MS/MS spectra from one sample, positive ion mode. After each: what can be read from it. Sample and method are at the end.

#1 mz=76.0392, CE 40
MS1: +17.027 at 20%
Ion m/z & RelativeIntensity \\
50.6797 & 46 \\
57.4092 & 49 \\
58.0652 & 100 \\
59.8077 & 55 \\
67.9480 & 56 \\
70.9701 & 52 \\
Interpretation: Ion formula probably C2H6NO2+. Some main peaks are unassigned, so the spectrum may be mixed. RT 0.1 min.

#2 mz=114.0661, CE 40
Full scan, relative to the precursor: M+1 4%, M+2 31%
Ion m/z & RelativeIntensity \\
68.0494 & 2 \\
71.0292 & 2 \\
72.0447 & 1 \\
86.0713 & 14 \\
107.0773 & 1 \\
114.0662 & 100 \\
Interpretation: [M+H]+ of C4H7N3O; a weak lead is Creatinine, CN1CC(=O)NC1=N or something close to it. RT 0.1 min.
Structure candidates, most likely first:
Creatinine, CN1CC(=O)NC1=N as [M+H]+ 32%
Creatine, CN(CC(=O)O)C(=N)N as [M+H-H2O]+ 3%
something else 65%

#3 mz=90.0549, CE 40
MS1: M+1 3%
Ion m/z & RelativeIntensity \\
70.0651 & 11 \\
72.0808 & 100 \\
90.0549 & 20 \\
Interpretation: Ion formula C3H8NO2+; adduct and structure open. Some main peaks are unassigned, so the spectrum may be mixed. RT 0.3 min.

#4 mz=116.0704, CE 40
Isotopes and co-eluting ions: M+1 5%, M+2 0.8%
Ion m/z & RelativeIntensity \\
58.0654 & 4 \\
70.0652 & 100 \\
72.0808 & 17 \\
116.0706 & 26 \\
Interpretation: Main product ions: 72.0808 C4H10N+, 70.0652 C4H8N+, 58.0654 C3H8N+. Ion C5H10NO2+, likely [M+H]+ of C5H9NO2; structure open. Likely class: Carboxylic acids and derivatives. RT 0.3 min.
Structure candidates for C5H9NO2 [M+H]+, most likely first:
Proline, O=C(O)C1CCCN1 32%
something else 68%

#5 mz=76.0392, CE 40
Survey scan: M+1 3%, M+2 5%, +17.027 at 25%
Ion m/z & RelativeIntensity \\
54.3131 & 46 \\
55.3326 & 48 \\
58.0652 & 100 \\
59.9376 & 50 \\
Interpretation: Ion formula probably C2H6NO2+. This scan alone may not settle the call. Some main peaks are unassigned, so the spectrum may be mixed. RT 0.3 min.

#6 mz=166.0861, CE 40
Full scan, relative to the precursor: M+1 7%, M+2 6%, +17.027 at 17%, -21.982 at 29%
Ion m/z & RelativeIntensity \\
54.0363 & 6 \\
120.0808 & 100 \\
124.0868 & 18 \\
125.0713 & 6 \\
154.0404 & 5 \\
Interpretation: Ion C9H12NO2+, likely [M+H]+ of C9H11NO2; structure open. RT 0.3 min.
Structure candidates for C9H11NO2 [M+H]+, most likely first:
Phenylalanine, NC(Cc1ccccc1)C(=O)O 27%
something else 73%

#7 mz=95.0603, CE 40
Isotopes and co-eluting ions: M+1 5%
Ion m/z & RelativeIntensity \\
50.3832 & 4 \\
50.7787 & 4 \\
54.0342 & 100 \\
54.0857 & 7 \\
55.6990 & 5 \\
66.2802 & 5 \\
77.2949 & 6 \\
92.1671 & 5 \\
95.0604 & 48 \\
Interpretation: Ion formula C5H7N2+; adduct and structure open. This scan alone may not settle the call. RT 0.4 min.

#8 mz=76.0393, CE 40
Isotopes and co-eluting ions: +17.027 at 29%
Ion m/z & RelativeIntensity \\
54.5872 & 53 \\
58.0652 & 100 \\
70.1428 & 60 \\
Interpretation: Ion formula C2H6NO2+; adduct and structure open. This scan alone may not settle the call. Some main peaks are unassigned, so the spectrum may be mixed. RT 0.5 min.

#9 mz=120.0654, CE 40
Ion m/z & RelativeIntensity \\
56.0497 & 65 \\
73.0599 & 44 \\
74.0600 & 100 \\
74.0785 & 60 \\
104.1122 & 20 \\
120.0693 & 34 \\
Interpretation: Precursor loses CH2O2 to 74.0600, CH2O2 + H2O to 56.0497. Fragments with one fitting formula: 74.0600 C3H8NO+, 56.0497 C3H6N+. The spectrum may be mixed. RT 0.5 min.

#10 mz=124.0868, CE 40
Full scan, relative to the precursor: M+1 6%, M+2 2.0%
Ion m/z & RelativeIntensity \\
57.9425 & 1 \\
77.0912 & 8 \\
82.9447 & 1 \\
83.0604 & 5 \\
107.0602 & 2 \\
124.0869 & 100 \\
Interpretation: Ion formula C6H10N3+; adduct and structure open. RT 0.5 min.

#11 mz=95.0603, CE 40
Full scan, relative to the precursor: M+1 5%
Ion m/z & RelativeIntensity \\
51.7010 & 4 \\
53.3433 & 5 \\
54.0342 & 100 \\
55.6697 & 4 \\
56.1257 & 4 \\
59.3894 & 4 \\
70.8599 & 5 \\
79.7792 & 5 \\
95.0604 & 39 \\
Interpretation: Ion formula C5H7N2+; adduct and structure open. This scan alone may not settle the call. RT 0.6 min.

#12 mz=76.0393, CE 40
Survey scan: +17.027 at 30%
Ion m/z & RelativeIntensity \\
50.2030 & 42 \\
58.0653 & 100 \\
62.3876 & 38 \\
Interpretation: Ion formula C2H6NO2+; adduct and structure open. This scan alone may not settle the call. Some main peaks are unassigned, so the spectrum may be mixed. RT 0.7 min.

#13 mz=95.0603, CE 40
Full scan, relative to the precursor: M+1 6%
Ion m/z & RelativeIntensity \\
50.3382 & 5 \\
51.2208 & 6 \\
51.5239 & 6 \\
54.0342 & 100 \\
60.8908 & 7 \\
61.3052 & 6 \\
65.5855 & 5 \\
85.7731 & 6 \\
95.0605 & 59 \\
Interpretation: Ion formula C5H7N2+; adduct and structure open. This scan alone may not settle the call. RT 0.8 min.

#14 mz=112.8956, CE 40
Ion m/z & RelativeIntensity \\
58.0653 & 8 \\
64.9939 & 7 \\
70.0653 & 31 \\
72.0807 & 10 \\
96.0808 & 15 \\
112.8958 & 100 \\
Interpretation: Not annotated. RT 0.8 min.

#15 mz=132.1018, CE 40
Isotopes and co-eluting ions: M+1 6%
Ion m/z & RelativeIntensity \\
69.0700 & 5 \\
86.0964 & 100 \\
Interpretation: Peaks explained: 86.0964 C5H12N+, 69.0700 C5H9+. [M+H]+ of C6H13NO2; a weak lead is Isoleucine, CCC(C)C(N)C(=O)O or something close to it. Likely class: Carboxylic acids and derivatives. RT 0.9 min.
Structure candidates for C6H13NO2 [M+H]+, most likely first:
Isoleucine, CCC(C)C(N)C(=O)O 32%
Leucine, CC(C)CC(N)C(=O)O 9%
Norleucine, CCCCC(N)C(=O)O 3%
something else 56%

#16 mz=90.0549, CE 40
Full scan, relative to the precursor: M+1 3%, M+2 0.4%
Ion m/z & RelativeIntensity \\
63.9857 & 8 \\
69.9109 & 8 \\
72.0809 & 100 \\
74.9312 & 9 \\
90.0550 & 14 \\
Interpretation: Ion formula probably C3H8NO2+. Some main peaks are unassigned, so the spectrum may be mixed. RT 0.9 min.

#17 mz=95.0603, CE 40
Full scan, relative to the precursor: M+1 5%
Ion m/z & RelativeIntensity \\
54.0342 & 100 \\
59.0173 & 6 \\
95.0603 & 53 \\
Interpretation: Ion formula C5H7N2+; adduct and structure open. This scan alone may not settle the call. RT 1.0 min.

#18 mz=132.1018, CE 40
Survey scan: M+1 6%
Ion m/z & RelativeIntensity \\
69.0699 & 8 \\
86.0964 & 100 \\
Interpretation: [M+H]+ of C6H13NO2; a weak lead is Isoleucine, CCC(C)C(N)C(=O)O or something close to it. Likely class: Carboxylic acids and derivatives. RT 1.1 min.
Structure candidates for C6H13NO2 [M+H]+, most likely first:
Isoleucine, CCC(C)C(N)C(=O)O 32%
Leucine, CC(C)CC(N)C(=O)O 9%
Norleucine, CCCCC(N)C(=O)O 3%
something else 56%

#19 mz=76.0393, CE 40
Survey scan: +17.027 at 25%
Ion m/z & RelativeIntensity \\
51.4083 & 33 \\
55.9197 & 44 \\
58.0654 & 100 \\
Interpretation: Ion formula probably C2H6NO2+. This scan alone may not settle the call. Some main peaks are unassigned, so the spectrum may be mixed. RT 1.1 min.

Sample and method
Sample origin: Mus musculus
Instrument: Thermo Q Exactive Orbitrap
Study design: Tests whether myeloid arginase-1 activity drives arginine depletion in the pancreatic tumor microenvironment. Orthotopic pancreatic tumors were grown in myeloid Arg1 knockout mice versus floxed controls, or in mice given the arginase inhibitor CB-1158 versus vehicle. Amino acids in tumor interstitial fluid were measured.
Treatment: vehicle (saline, oral gavage)
Material: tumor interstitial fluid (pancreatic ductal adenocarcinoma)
Time: 2 hours after treatment
Run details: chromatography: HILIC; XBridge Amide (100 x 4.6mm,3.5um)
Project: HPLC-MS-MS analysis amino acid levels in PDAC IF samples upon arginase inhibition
